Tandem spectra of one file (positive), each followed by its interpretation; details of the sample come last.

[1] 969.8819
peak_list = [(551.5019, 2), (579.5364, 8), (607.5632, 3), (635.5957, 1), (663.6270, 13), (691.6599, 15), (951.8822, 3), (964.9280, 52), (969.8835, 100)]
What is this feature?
Composition C61H118NaO6+; not identified further. This ion alone may not settle the call. RT 11.7 min.

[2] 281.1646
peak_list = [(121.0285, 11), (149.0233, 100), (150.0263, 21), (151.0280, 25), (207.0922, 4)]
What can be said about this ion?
Likely formula C16H22O4 ([M+H]+, ion C16H23O4+). Class: Benzene and substituted derivatives. What was isolated is the M+2 isotope of that ion. (p = 0.79). RT 11.4 min.

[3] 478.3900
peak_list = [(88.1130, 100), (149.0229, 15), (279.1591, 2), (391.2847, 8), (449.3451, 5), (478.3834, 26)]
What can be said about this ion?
Ion formula probably C29H52NO4+. The call may need more than this one scan. (p = 0.66). RT 11.4 min.
Peaks: 478.3834 C29H52NO4+ (precursor) | 391.2847 C24H39O4+ (loss of C5H13N) | 149.0229 C8H5O3+ | 88.1130 C5H14N+

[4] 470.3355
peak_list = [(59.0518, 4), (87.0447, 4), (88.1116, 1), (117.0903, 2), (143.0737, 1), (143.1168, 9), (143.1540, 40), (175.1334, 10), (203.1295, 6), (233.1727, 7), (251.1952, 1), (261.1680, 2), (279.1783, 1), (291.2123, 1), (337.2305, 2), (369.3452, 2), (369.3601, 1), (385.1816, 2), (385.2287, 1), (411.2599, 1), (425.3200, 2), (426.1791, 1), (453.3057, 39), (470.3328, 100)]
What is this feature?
Precursor loses NH3 to 453.3057. Small ions: 143.1540 C8H19N2+, 87.0447 C4H7O2+. Candidate ion formulas, none certain: C23H44N5O5+ 0.37; C26H45N3NaO3+ 0.19. RT 11.4 min.

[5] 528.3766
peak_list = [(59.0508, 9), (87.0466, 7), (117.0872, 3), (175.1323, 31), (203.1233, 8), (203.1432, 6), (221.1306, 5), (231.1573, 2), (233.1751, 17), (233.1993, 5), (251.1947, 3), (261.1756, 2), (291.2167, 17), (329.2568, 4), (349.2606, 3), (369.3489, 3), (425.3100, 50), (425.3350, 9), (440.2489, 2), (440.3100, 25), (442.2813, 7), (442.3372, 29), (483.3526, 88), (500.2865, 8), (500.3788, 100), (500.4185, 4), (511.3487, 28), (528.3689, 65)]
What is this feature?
Precursor loses NH3 to 511.3487, CO to 500.3788, CH3NO to 483.3526. RT 15.3 min.

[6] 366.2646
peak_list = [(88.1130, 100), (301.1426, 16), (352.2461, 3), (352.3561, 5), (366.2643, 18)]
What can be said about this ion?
Small ions: 88.1130 C5H14N+. Candidate ion formulas, none certain: C21H36NO4+ 0.54. The first would be C21H35NO4 as [M+H]+. RT 11.4 min.

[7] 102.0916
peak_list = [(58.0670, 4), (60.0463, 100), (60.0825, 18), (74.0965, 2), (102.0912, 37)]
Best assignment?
Ion formula probably C5H12NO+. Some main peaks are unassigned, so the spectrum may be mixed. RT 15.0 min.

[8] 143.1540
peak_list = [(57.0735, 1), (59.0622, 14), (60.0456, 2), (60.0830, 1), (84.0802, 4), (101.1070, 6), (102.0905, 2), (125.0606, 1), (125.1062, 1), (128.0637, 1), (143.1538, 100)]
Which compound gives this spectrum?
Likely formula C8H18N2 ([M+H]+, ion C8H19N2+). RT 11.4 min.

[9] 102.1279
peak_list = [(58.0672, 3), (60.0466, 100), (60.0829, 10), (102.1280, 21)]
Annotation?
Ion formula probably C6H16N+. Some main peaks are unassigned, so the spectrum may be mixed. RT 13.0 min.

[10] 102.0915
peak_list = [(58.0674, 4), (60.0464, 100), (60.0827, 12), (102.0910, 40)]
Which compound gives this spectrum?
Ion formula probably C5H12NO+. Some main peaks are unassigned, so the spectrum may be mixed. RT 13.1 min.

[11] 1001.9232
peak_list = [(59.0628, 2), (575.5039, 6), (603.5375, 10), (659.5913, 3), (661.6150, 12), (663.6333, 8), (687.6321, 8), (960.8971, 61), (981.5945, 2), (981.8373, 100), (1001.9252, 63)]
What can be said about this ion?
Composition C63H121N2O6+; not identified further. This ion alone may not settle the call. RT 11.3 min.

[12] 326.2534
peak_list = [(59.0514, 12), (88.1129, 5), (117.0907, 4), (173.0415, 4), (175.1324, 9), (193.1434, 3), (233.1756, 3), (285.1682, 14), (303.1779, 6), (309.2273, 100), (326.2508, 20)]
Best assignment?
Likely formula C15H32O6 ([M+NH4]+, ion C15H36NO6+). (p = 0.83). RT 12.4 min.
Peaks: 326.2508 C15H36NO6+ (precursor) | 309.2273 C15H33O6+ (loss of NH3) | 175.1324 C9H19O3+
Possible structures for C15H32O6 [M+NH4]+ (probability): OCCCOCCCOCCCOCCCOCCCO 0.34 | PPG (5), CC(O)COC(C)COC(C)COC(C)COC(C)CO 0.10 | CC(O)COCC(C)OC(C)COCC(C)OC(C)CO 0.07 | not listed 0.49

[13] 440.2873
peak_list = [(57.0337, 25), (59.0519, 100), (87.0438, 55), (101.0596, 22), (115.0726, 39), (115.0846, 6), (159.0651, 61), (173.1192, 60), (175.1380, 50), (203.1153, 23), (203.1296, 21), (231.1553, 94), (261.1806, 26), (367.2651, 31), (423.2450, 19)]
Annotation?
Small ions: 87.0438 C4H7O2+, 57.0337 C3H5O+. RT 15.2 min.

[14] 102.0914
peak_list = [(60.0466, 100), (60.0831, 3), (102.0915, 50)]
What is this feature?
Ion formula probably C5H12NO+. Some main peaks are unassigned, so the spectrum may be mixed. RT 12.6 min.

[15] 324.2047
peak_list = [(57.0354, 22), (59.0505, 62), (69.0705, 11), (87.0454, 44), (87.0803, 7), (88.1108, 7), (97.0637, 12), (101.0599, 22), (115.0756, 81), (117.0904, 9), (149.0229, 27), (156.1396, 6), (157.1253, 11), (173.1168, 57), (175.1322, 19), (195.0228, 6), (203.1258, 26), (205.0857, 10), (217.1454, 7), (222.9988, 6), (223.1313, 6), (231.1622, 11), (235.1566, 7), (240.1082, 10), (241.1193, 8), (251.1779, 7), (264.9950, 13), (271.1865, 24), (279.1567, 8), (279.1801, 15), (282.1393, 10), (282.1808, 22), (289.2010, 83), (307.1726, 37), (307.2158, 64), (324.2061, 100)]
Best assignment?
Small ions: 115.0756 C6H11O2+, 101.0599 C5H9O2+, 69.0705 C5H9+. RT 12.2 min.

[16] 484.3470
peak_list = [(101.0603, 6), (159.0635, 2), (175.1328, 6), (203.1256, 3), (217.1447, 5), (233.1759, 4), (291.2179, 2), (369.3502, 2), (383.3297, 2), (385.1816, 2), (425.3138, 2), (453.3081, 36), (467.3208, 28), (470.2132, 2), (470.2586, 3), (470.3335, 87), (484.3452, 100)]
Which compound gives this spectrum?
Precursor loses NH3 to 467.3208. Small ions: 101.0603 C5H9O2+. RT 11.4 min.

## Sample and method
Method: QTOF positive mode
Run type: pooled QC
Data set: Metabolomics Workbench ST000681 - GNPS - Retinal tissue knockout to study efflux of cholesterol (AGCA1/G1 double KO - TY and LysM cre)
Keywords: Metabolomics Workbench, ST000681, MS analysis
MassIVE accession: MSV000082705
